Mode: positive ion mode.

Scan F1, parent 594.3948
105.0688  4 [C8H9+]
142.1219  4 [C8H16NO+]
161.1298  5
255.2086  29 [C19H27+]
401.4476  3
426.1003  3
435.2653  3
437.2738  3
553.0534  3
576.3855  77 [C33H54NO7+ loss of H2O]
577.3705  9 [C33H53O8+ loss of NH3]
577.3915  25
578.3796  5
594.3990  100 [C33H56NO8+ (precursor)]
-> Ion formula probably C33H56NO8+. Confidence 0.78. RT 257 s. Collision energy 10.

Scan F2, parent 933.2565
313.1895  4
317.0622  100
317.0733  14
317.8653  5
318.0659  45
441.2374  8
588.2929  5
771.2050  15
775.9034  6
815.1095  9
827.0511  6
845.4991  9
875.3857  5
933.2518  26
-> The ion is C43H49O23+. This scan alone may not settle the call. RT 257 s. Collision energy 10.

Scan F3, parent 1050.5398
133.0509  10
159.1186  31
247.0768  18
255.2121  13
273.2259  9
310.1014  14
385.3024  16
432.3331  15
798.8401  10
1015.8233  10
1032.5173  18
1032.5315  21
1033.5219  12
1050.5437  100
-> Ion formula probably C50H84NO22+. This scan alone may not settle the call. RT 257 s. Collision energy 10.

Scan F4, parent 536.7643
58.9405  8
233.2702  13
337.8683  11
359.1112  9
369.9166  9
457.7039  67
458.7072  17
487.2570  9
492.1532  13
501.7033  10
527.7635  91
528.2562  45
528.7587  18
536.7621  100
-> Likely multiply charged ion. Another ion of the same compound would help confirm this. Confidence 0.90. RT 258 s. Collision energy 10.

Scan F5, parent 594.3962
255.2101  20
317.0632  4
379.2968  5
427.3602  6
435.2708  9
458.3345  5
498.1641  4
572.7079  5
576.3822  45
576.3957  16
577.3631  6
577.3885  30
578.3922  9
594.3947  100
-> Ion formula probably C33H56NO8+. This scan alone may not settle the call. RT 258 s. Collision energy 10.

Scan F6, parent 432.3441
56.0491  14 [C3H6N+]
88.9370  12
105.0682  14
131.0709  13
273.2220  37 [C19H29O+]
274.2253  10
297.8614  16
329.8464  11
344.6779  9
381.7496  11
414.3359  100 [C27H44NO2+ loss of H2O]
415.3386  26
416.3431  10
432.3465  49 [C27H46NO3+ (precursor)]
-> Ion formula probably C27H46NO3+. Confidence 0.90. RT 258 s. Collision energy 10.

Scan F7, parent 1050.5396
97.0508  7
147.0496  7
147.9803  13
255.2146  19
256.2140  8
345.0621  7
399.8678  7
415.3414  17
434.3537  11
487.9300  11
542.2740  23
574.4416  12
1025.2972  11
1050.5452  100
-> Ion formula probably C50H84NO22+. This scan alone may not settle the call. RT 258 s. Collision energy 10.

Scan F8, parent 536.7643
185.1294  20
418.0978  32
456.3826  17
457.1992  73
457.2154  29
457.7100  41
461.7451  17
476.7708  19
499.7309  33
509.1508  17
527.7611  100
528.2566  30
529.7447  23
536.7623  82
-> Likely multiply charged ion. Another ion of the same compound would help confirm this. Confidence 0.90. RT 259 s. Collision energy 10.

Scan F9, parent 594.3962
88.0344  14
114.0890  20
145.0978  15
255.2091  59 [C19H27+]
351.7855  9
492.2916  12 [C27H42NO7+]
548.3530  10 [C31H50NO7+ loss of C2H6O]
549.9333  14
576.3856  100 [C33H54NO7+ loss of H2O]
577.3783  38
577.3922  50 [C33H55NO7+•]
578.3803  11
578.4092  16
594.3939  73 [C33H56NO8+ (precursor)]
-> Ion formula probably C33H56NO8+. This scan alone may not settle the call. Confidence 0.77. RT 259 s. Collision energy 10.

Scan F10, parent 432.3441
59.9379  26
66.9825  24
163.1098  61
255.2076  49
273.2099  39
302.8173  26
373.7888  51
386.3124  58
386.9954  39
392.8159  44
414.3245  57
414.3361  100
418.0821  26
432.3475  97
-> Ion formula probably C27H46NO3+. This scan alone may not settle the call. Some main peaks are unassigned, so the spectrum may be mixed. RT 259 s. Collision energy 10.

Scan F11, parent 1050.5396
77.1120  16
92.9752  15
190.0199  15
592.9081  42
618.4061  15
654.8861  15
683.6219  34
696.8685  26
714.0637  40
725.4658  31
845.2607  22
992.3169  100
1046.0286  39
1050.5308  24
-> Ion formula probably C50H84NO22+. This scan alone may not settle the call. Some main peaks are unassigned, so the spectrum may be mixed. RT 259 s. Collision energy 10.

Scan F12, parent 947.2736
208.0964  8
264.8178  8
271.0766  6
284.7162  10
331.0792  88 [C17H15O7+]
332.0858  21 [C17H16O7+•]
401.6973  14
493.1305  14 [C23H25O12+]
785.2233  22 [C38H41O18+]
786.2350  10
797.6248  9
807.6381  7
850.3799  10
947.2780  100 [C44H51O23+ (precursor)]
-> Tentatively Malvidin-3-(p-coumaroyl)-rutinoside-5-glucoside, COc1cc(-c2[o+]c3cc(O)cc(OC4OC(CO)C(O)C(O)C4O)c3cc2OC2OC(COC3OC(C)C(OC(=O)C=Cc4ccc(O)cc4)C(O)C3O)C(O)C(O)C2O)cc(OC)c1O or a related isomer (C44H51O23, [M]+). Class: Flavonoids. Confidence 0.51. RT 260 s. Collision energy 10.
Candidates, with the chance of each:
  Malvidin-3-(p-coumaroyl)-rutinoside-5-glucoside, COc1cc(-c2[o+]c3cc(O)cc(OC4OC(CO)C(O)C(O)C4O)c3cc2OC2OC(COC3OC(C)C(OC(=O)C=Cc4ccc(O)cc4)C(O)C3O)C(O)C(O)C2O)cc(OC)c1O as [M]+: 38%
  COc1cc(-c2[o+]c3cc(O)cc(OC4OC(CO)C(O)C(O)C4O)c3cc2OC2OC(COC3OC(C)C(O)C(O)C3O)C(O)C(OC(=O)C=Cc3ccc(O)cc3)C2O)cc(OC)c1O as [M]+: 10%
  COc1cc(-c2oc3cc(=O)cc(OC4OC(CO)C(O)C(O)C4O)c-3cc2OC2OC(COC3OC(C)C(OC(=O)C=Cc4ccc(O)cc4)C(O)C3O)C(O)C(O)C2O)cc(OC)c1O as [M+H]+: 6%
  none of these: 46%

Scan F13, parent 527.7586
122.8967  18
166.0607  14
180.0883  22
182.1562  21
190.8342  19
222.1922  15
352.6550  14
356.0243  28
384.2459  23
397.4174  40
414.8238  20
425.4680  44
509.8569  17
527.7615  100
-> Likely multiply charged ion. Another ion of the same compound would help confirm this. Confidence 0.90. The spectrum may be mixed. RT 260 s. Collision energy 10.

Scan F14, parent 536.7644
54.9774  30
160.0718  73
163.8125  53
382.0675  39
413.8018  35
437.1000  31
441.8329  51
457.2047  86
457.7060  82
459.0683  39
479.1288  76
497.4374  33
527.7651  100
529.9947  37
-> Likely multiply charged ion. Another ion of the same compound would help confirm this. Confidence 0.90. RT 260 s. Collision energy 10.

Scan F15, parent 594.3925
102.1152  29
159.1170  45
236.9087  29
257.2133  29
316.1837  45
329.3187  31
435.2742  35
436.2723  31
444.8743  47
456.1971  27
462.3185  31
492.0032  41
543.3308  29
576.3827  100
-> Ion formula probably C33H56NO8+. This scan alone may not settle the call. RT 260 s. Collision energy 10.

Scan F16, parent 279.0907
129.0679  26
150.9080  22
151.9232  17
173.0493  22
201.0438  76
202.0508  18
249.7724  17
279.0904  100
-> The ion is C18H16OP+. This scan alone may not settle the call. Some main peaks are unassigned, so the spectrum may be mixed. RT 260 s. Collision energy 10.

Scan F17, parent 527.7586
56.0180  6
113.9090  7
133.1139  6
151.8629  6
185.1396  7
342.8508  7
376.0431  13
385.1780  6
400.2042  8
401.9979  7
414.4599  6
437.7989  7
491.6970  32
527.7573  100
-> Likely multiply charged ion. Another ion of the same compound would help confirm this. Confidence 0.90. The spectrum may be mixed. RT 261 s. Collision energy 10.

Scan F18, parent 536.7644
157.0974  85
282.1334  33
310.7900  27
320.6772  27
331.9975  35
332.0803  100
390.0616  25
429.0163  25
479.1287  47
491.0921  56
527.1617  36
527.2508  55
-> Likely multiply charged ion. Another ion of the same compound would help confirm this. Confidence 0.90. RT 261 s. Collision energy 10.

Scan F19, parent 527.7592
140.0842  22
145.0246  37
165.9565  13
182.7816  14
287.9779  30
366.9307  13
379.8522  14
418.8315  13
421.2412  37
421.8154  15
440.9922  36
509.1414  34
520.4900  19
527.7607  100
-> Likely multiply charged ion. Another ion of the same compound would help confirm this. Confidence 0.90. RT 261 s. Collision energy 10.

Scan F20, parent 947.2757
209.8788  13
284.0642  11
305.7884  14
311.8371  16
331.0798  100 [C17H15O7+]
349.0442  10
483.9748  12
485.0410  10
518.1051  11
730.5037  10
785.2207  27 [C38H41O18+]
786.2235  22 [C34H42O21+•]
786.7062  19
947.2744  57 [C44H51O23+ (precursor)]
-> C44H51O23+; most likely C44H51O23 as [M]+. No structure assigned. Class: Flavonoids. Confidence 0.74. RT 262 s. Collision energy 10.
Candidates, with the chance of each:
  Malvidin-3-(p-coumaroyl)-rutinoside-5-glucoside, COc1cc(-c2[o+]c3cc(O)cc(OC4OC(CO)C(O)C(O)C4O)c3cc2OC2OC(COC3OC(C)C(OC(=O)C=Cc4ccc(O)cc4)C(O)C3O)C(O)C(O)C2O)cc(OC)c1O as [M]+: 30%
  COc1cc(-c2[o+]c3cc(O)cc(OC4OC(CO)C(O)C(O)C4O)c3cc2OC2OC(COC3OC(C)C(O)C(O)C3O)C(O)C(OC(=O)C=Cc3ccc(O)cc3)C2O)cc(OC)c1O as [M]+: 15%
  COc1cc(-c2oc3cc(=O)cc(OC4OC(CO)C(O)C(O)C4O)c-3cc2OC2OC(COC3OC(C)C(OC(=O)C=Cc4ccc(O)cc4)C(O)C3O)C(O)C(O)C2O)cc(OC)c1O as [M+H]+: 4%
  none of these: 51%

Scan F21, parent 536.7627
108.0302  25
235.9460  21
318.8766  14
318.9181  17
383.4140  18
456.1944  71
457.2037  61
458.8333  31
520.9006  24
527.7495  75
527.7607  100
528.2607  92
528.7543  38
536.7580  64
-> Likely multiply charged ion. Another ion of the same compound would help confirm this. Confidence 0.90. The spectrum may be mixed. RT 262 s. Collision energy 10.

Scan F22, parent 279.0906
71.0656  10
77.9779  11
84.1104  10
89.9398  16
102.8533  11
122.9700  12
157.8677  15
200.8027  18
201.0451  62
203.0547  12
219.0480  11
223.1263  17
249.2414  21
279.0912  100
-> Tentatively Triphenylphosphine oxide, O=P(c1ccccc1)(c1ccccc1)c1ccccc1 (C18H15OP, [M+H]+). RT 263 s. Collision energy 10.

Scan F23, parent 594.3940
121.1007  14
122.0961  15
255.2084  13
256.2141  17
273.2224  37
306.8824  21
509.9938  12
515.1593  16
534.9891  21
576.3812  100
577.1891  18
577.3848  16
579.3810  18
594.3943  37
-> Ion formula probably C33H56NO8+. This scan alone may not settle the call. RT 263 s. Collision energy 10.

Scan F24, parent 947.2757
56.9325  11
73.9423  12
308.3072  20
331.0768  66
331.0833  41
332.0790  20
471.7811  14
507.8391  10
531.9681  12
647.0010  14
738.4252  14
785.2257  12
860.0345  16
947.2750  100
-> The ion is C44H51O23+. This scan alone may not settle the call. RT 263 s. Collision energy 10.

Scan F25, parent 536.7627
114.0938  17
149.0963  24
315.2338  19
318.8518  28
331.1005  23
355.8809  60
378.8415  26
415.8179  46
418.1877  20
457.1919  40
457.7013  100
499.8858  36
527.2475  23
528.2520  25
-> Likely multiply charged ion. Another ion of the same compound would help confirm this. Confidence 0.90. The spectrum may be mixed. RT 263 s. Collision energy 10.

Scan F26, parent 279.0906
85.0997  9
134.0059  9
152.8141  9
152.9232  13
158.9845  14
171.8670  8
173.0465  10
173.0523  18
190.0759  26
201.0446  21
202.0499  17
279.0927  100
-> The ion is C18H16OP+. RT 264 s. Collision energy 10.

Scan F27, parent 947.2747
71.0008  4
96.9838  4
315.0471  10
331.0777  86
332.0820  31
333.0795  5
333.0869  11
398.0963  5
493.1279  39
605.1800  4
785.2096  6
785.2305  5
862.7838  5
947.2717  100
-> The ion is C44H51O23+. This scan alone may not settle the call. RT 266 s. Collision energy 10.

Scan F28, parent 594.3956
105.0707  2
147.1150  2
159.1194  4
161.1314  6 [C12H17+]
255.2092  21 [C19H27+]
256.2127  7
435.2702  8 [C25H39O6+]
508.9482  3
576.3852  98 [C33H54NO7+ loss of H2O]
577.3872  38
578.3691  4 [C32H52NO8+ loss of CH4]
578.3928  6
594.3963  100 [C33H56NO8+ (precursor)]
-> Ion formula probably C33H56NO8+. This scan alone may not settle the call. Confidence 0.78. RT 267 s. Collision energy 10.

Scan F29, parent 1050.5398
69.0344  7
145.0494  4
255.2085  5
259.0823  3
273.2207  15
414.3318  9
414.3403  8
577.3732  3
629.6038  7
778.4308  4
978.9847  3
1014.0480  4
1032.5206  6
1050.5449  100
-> Tentatively Lycoperoside H, CC1CNC2C(C)C3C(CC4C5CCC6CC(OC7OC(CO)C(OC8OC(CO)C(O)C(OC9OCC(O)C(O)C9O)C8OC8OC(CO)C(O)C(O)C8O)C(O)C7O)CCC6(C)C5CCC43C)OC2(O)C1 or a related isomer (C50H83NO22, [M+H]+). RT 267 s. Collision energy 10.

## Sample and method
MS platform: Waters SYNAPT G2-S
